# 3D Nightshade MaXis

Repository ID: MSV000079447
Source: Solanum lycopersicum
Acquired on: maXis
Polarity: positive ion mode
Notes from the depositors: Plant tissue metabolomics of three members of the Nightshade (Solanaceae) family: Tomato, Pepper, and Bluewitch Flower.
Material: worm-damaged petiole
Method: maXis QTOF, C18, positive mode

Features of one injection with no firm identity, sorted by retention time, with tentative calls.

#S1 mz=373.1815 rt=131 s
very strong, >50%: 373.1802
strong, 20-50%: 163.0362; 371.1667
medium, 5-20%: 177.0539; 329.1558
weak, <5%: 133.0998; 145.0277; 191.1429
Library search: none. Formula candidates: C16H30NaO8+, score 0.17. By mass alone: 133.0998 C10H13+.

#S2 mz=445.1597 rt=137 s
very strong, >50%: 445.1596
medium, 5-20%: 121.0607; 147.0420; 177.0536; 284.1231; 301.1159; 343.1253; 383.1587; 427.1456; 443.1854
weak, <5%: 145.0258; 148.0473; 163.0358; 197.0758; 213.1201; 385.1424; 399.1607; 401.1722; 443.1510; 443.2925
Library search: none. Formula candidates: C18H31NaO9P+, score 0.21. Losses from the precursor: H2O to 427.1456.

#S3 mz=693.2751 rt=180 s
very strong, >50%: 204.0623; 301.1163 [C16H17N2O4+]; 319.1269 [C16H19N2O5+]
strong, 20-50%: 259.1051 [C14H15N2O3+]; 320.1295; 325.1157 [C18H17N2O4+]
medium, 5-20%: 164.0678 [C7H8N4O+•]; 166.0848 [C9H12NO2+]; 177.0502 [C5H9N2O5+]; 182.0787 [C9H12NO3+]; 205.0655; 260.1086; 302.1186; 303.1290; 321.1354; 337.1367 [C16H21N2O6+]; 357.1404 [C19H21N2O5+]; 373.1383
weak, <5%: 136.0744 [C8H10NO+]; 190.0484 [C10H8NO3+]; 222.1122 [C12H16NO3+]; 273.1218 [C15H17N2O3+]
C35H41N4O11+; most likely C35H40N4O11 as [M+H]+. No structure assigned. Confidence 0.79.
Possible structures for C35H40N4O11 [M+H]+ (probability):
- COC(=O)C1C(=O)c2c([nH]c(Cc3[nH]c(C=O)c(C)c3CCO)c2C)C1c1[nH]c(C=C2NC(=O)C(C(O)C(O)O)=C2C)c(C)c1CCC(=O)O (in silico) (5%)
- COC(=O)C1C(=O)c2c([nH]c(Cc3[nH]c(C=O)c(C)c3CCO)c2C)C1c1[nH]c(C=C2NC(=O)C(C(O)CO)=C2CO)c(C)c1CCC(=O)O (in silico) (5%)
- not listed (90%)

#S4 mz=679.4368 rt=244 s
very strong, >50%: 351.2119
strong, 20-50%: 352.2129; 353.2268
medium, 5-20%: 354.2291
Best ion formula, uncertain: C36H64NaO10+. Confidence 0.60.

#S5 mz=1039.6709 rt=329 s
very strong, >50%: 184.0716 [C5H15NO4P+]
strong, 20-50%: 520.3383
medium, 5-20%: 146.9782 [C3HNO6+•]; 185.0742; 521.3391; 542.3295; 1036.5652
weak, <5%: 124.9978
Best ion formula, uncertain: C52H101N2O14P2+. Confidence 0.78.

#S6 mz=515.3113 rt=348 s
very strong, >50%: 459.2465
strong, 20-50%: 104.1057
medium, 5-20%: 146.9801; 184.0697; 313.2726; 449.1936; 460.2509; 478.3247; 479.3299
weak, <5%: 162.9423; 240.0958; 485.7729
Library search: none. No formula scored well. Losses from the precursor: C4H8 to 459.2465. By mass alone: 104.1057 C5H14NO+. Possible markers: 104.1057 (choline).

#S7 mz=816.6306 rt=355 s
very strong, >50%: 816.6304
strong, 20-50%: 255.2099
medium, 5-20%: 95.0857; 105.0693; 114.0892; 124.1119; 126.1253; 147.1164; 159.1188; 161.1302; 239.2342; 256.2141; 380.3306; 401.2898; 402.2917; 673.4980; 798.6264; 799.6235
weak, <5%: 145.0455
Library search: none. No formula scored well. By mass alone: 147.1164 C11H15+, 124.1119 C8H14N+, 105.0693 C8H9+, 95.0857 C7H11+.

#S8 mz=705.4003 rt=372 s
very strong, >50%: 705.4011 [C33H62NaO14+ (precursor)]
medium, 5-20%: 543.3518 [C29H51O9+]
weak, <5%: 544.3499
C33H62NaO14+; most likely C33H62O14 as [M+Na]+. No structure assigned. Class: Glycerolipids. Confidence 0.99.

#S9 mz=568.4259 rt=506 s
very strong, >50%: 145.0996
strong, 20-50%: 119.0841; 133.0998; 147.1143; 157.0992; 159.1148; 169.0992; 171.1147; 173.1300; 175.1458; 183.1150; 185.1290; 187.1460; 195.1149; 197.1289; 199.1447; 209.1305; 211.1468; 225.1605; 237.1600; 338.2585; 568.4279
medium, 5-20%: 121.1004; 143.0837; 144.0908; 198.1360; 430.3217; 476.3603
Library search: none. No formula scored well. By mass alone: 157.0992 C12H13+, 145.0996 C11H13+, 143.0837 C11H11+, 133.0998 C10H13+, 121.1004 C9H13+, 119.0841 C9H11+.
